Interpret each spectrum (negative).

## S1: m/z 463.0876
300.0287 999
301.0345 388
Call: Tentative composition C21H19O12-. This scan alone may not settle the call. tR 5.2 min. Collision energy 30.

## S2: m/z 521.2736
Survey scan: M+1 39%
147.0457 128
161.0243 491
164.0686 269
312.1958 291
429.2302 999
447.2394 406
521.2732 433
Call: Tentative composition C28H41O9-. This scan alone may not settle the call. (p = 0.88). tR 5.2 min. Collision energy 30.
Annotated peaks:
- m/z 521.2732 C28H41O9- (precursor)
- m/z 447.2394 C25H35O7- loss of C3H6O2
- m/z 161.0243 C9H5O3-
- m/z 147.0457 C9H7O2-

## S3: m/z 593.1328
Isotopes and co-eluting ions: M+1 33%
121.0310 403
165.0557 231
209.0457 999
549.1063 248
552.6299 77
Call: C30H25O13-; most likely C30H26O13 as [M-H]-. No structure assigned. This scan alone may not settle the call. (p = 0.87). tR 5.2 min. Collision energy 30.
Structure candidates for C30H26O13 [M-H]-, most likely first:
- 0.24 O=C(O)c1ccc(C(=O)OCCOC(=O)c2ccc(C(=O)OCCOC(=O)c3ccc(C(=O)OCCO)cc3)cc2)cc1
- 0.76 something else
Annotated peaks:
- m/z 209.0457 C10H9O5-
- m/z 165.0557 C9H9O3-

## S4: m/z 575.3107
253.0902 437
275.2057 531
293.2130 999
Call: Tentative composition C28H47O12-. This scan alone may not settle the call. (p = 0.90). tR 5.2 min. Collision energy 30.
Annotated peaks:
- m/z 293.2130 C18H29O3-

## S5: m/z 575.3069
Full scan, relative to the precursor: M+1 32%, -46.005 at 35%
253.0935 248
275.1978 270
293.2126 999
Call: Composition C28H47O12-; not identified further. Class: Fatty Acyls. (p = 0.99). tR 5.3 min. Collision energy 30.
Annotated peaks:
- m/z 293.2126 C18H29O3-
- m/z 253.0935 C9H17O8-

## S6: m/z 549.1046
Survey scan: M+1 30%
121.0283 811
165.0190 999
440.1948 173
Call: Tentative composition C28H21O12-. This scan alone may not settle the call. (p = 0.82). tR 5.3 min. Collision energy 30.
Structure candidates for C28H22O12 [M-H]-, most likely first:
- 0.26 O=C(O)c1ccc(C(=O)OCCOC(=O)c2ccc(C(=O)OCCOC(=O)c3ccc(C(=O)O)cc3)cc2)cc1
- 0.74 something else
Annotated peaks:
- m/z 165.0190 C8H5O4-

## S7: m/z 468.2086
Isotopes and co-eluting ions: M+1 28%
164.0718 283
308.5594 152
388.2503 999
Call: Tentative composition C23H34NO7S-. (p = 0.51). tR 5.3 min. Collision energy 30.
Annotated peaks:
- m/z 388.2503 C23H34NO4- loss of SO3
- m/z 164.0718 C9H10NO2-

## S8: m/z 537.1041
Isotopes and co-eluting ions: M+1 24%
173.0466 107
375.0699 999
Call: Tentatively 3,4-di-O-caffeoylquinic acid, O=C(C=Cc1ccc(O)c(O)c1)OC1CC(O)(C(=O)O)CC(O)C1OC(=O)C=Cc1ccc(O)c(O)c1 (C25H24O12, [M+Na-2H]-). This ion alone may not settle the call. (p = 0.68). tR 5.3 min. Collision energy 30.

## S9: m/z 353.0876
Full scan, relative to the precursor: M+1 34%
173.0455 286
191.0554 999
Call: [M-H]- of C16H18O9; probably Chlorogenic Acid, O=C(C=Cc1ccc(O)c(O)c1)OC1CC(O)(C(=O)O)CC(O)C1O or a near isomer. (p = 0.81). tR 5.3 min. Collision energy 30.
Structure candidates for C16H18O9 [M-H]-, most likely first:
- 0.22 Chlorogenic Acid, O=C(C=Cc1ccc(O)c(O)c1)OC1CC(O)(C(=O)O)CC(O)C1O
- 0.10 1-Caffeoylquinic acid, O=C(C=Cc1ccc(O)c(O)c1)OC1(C(=O)O)CC(O)C(O)C(O)C1
- 0.09 Cryptochlorogenic acid, O=C(C=Cc1ccc(O)c(O)c1)OC1C(O)CC(O)(C(=O)O)CC1O
- 0.59 something else
Annotated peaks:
- m/z 191.0554 C7H11O6-
- m/z 173.0455 C7H9O5-

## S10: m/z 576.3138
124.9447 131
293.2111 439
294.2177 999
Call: Composition C28H47O12-; not identified further. The selected precursor is its M+1 isotope peak. tR 5.3 min. Collision energy 30.

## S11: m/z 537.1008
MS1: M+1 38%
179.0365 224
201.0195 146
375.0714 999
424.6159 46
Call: Likely 3,4-di-O-caffeoylquinic acid, O=C(C=Cc1ccc(O)c(O)c1)OC1CC(O)(C(=O)O)CC(O)C1OC(=O)C=Cc1ccc(O)c(O)c1 (C25H24O12, [M+Na-2H]-). Class: Organooxygen compounds. This ion alone may not settle the call. (p = 0.72). tR 5.4 min. Collision energy 30.
Annotated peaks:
- m/z 375.0714 C18H15O9-

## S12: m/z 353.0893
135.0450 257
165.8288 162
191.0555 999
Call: [M-H]- of C16H18O9: Chlorogenic Acid, O=C(C=Cc1ccc(O)c(O)c1)OC1CC(O)(C(=O)O)CC(O)C1O, or an isomer much like it. (p = 0.92). tR 5.4 min. Collision energy 30.
Structure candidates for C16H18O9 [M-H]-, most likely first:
- 0.24 Chlorogenic Acid, O=C(C=Cc1ccc(O)c(O)c1)OC1CC(O)(C(=O)O)CC(O)C1O
- 0.03 Cryptochlorogenic acid, O=C(C=Cc1ccc(O)c(O)c1)OC1C(O)CC(O)(C(=O)O)CC1O
- 0.03 1-Caffeoylquinic acid, O=C(C=Cc1ccc(O)c(O)c1)OC1(C(=O)O)CC(O)C(O)C(O)C1
- 0.70 something else
Annotated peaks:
- m/z 191.0555 C7H11O6-
- m/z 135.0450 C8H7O2-

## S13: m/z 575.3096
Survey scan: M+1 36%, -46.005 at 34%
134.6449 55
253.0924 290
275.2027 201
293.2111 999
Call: Composition C28H47O12-; not identified further. Class: Fatty Acyls. (p = 0.99). tR 5.4 min. Collision energy 30.
Annotated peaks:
- m/z 293.2111 C18H29O3-
- m/z 253.0924 C9H17O8-

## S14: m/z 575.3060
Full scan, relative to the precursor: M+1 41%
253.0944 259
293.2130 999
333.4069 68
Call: A weak lead: MGMG 18:3;O, C27H46O10, [M+HCOO]-. (p = 0.71). tR 5.5 min. Collision energy 30.
Annotated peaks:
- m/z 293.2130 C18H29O3-

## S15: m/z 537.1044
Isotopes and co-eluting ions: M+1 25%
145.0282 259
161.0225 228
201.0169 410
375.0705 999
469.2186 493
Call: Tentatively 3,4-di-O-caffeoylquinic acid, O=C(C=Cc1ccc(O)c(O)c1)OC1CC(O)(C(=O)O)CC(O)C1OC(=O)C=Cc1ccc(O)c(O)c1 (C25H24O12, [M+Na-2H]-). This ion alone may not settle the call. (p = 0.68). tR 5.5 min. Collision energy 30.
Annotated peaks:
- m/z 201.0169 C9H6NaO4-
- m/z 161.0225 C7H6NaO3-

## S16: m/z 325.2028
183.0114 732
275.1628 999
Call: Composition C18H29O5-; not identified further. This scan alone may not settle the call. tR 5.5 min. Collision energy 30.

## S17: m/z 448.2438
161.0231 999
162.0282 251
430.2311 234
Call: Tentative composition C25H35O7-. The selected precursor is its M+1 isotope peak. tR 5.5 min. Collision energy 30.

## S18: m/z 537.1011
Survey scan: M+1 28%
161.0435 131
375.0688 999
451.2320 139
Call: Tentatively 3,4-di-O-caffeoylquinic acid, O=C(C=Cc1ccc(O)c(O)c1)OC1CC(O)(C(=O)O)CC(O)C1OC(=O)C=Cc1ccc(O)c(O)c1 (C25H24O12, [M+Na-2H]-). This ion alone may not settle the call. (p = 0.61). tR 5.5 min. Collision energy 30.
Annotated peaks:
- m/z 375.0688 C16H16NaO9-
- m/z 161.0435 C4H10NaO5-

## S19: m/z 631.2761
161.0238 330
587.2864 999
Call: Tentative composition C33H43O12-. (p = 0.67). tR 5.5 min. Collision energy 30.
Annotated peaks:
- m/z 587.2864 C32H43O10- loss of CO2
- m/z 161.0238 C9H5O3-

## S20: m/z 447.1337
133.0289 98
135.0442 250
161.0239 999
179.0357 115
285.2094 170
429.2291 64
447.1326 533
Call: Ranked ion formulas (unconfirmed): C22H24ClN2O6- (76% of fragment height). The spectrum may be mixed. tR 5.6 min. Collision energy 30.

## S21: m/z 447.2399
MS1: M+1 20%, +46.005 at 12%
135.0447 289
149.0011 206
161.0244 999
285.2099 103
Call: C25H35O7-; most likely C25H36O7 as [M-H]-. No structure assigned. This scan alone may not settle the call. (p = 0.92). tR 5.6 min. Collision energy 30.
Annotated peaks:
- m/z 161.0244 C9H5O3-
- m/z 135.0447 C8H7O2-

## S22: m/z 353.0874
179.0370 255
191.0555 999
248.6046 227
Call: Likely Chlorogenic Acid, O=C(C=Cc1ccc(O)c(O)c1)OC1CC(O)(C(=O)O)CC(O)C1O (C16H18O9, [M-H]-). (p = 0.78). tR 5.6 min. Collision energy 30.
Structure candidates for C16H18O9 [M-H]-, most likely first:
- 0.78 Chlorogenic Acid, O=C(C=Cc1ccc(O)c(O)c1)OC1CC(O)(C(=O)O)CC(O)C1O
- 0.06 Cryptochlorogenic acid, O=C(C=Cc1ccc(O)c(O)c1)OC1C(O)CC(O)(C(=O)O)CC1O
- 0.05 1-Caffeoylquinic acid, O=C(C=Cc1ccc(O)c(O)c1)OC1(C(=O)O)CC(O)C(O)C(O)C1
- 0.11 something else
Annotated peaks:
- m/z 191.0555 C7H11O6- quinate

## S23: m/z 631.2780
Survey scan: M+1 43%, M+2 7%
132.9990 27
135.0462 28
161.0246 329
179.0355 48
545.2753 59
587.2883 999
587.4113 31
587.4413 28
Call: Unknown. tR 5.7 min. Collision energy 30.

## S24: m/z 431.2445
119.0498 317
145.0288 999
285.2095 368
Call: Composition C25H35O6-; not identified further. (p = 0.99). tR 5.7 min. Collision energy 30.
Annotated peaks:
- m/z 145.0288 C9H5O2-
- m/z 119.0498 C8H7O-

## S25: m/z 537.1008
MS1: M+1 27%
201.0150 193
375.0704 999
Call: Likely 3,4-di-O-caffeoylquinic acid, O=C(C=Cc1ccc(O)c(O)c1)OC1CC(O)(C(=O)O)CC(O)C1OC(=O)C=Cc1ccc(O)c(O)c1 (C25H24O12, [M+Na-2H]-). Class: Organooxygen compounds. This ion alone may not settle the call. (p = 0.71). tR 5.8 min. Collision energy 30.

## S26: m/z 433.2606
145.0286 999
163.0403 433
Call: C25H37O6-; most likely C25H38O6 as [M-H]-. No structure assigned. This scan alone may not settle the call. (p = 0.92). tR 5.8 min. Collision energy 30.
Structure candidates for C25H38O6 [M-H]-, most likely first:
- 0.04 O=C(O)CCCCCCCC(O)CCCCCCCOC(=O)C=Cc1ccc(O)cc1 (in silico)
- 0.03 O=C(O)CCCCCCCCC(O)CCCCCCOC(=O)C=Cc1ccc(O)cc1 (in silico)
- 0.03 O=C(O)CCCCCCCCC(CCCCCCO)OC(=O)C=Cc1ccc(O)cc1 (in silico)
- 0.90 something else
Annotated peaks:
- m/z 163.0403 C9H7O3-
- m/z 145.0286 C9H5O2-

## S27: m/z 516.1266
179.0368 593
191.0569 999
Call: Tentative composition C25H23O12-. The selected precursor is its M+1 isotope peak. tR 5.8 min. Collision energy 30.

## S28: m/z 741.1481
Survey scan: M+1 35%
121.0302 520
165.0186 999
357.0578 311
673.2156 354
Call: Tentatively O=C(O)c1ccc(C(=O)OCCOC(=O)c2ccc(C(=O)OCCOC(=O)c3ccc(C(=O)OCCOC(=O)c4ccc(C(=O)O)cc4)cc3)cc2)cc1 (C38H30O16, [M-H]-). This scan alone may not settle the call. (p = 0.51). tR 6.0 min. Collision energy 30.
Structure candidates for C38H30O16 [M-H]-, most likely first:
- 0.51 O=C(O)c1ccc(C(=O)OCCOC(=O)c2ccc(C(=O)OCCOC(=O)c3ccc(C(=O)OCCOC(=O)c4ccc(C(=O)O)cc4)cc3)cc2)cc1
- 0.49 something else
Annotated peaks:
- m/z 165.0186 C8H5O4-
- m/z 121.0302 C7H5O2-

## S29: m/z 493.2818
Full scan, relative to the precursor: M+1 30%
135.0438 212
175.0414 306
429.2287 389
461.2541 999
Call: C27H41O8-; most likely C27H42O8 as [M-H]-. No structure assigned. (p = 0.71). tR 6.0 min. Collision energy 30.
Annotated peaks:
- m/z 461.2541 C26H37O7- loss of CH4O
- m/z 429.2287 C25H33O6- loss of C2H8O2

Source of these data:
Species: Ipomoea batatas
Acquired on: Shimadzu LCMS-9030
Strain: Blesbok
Extract: 80% methanol
Method: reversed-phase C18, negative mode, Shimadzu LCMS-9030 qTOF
Material: leaves
Sample: sample source: leaves Biological Replication; chromatography: Reversed phase; Shim pack Velox C18 (100 x 2.1 mm, 2.7 um)
Study: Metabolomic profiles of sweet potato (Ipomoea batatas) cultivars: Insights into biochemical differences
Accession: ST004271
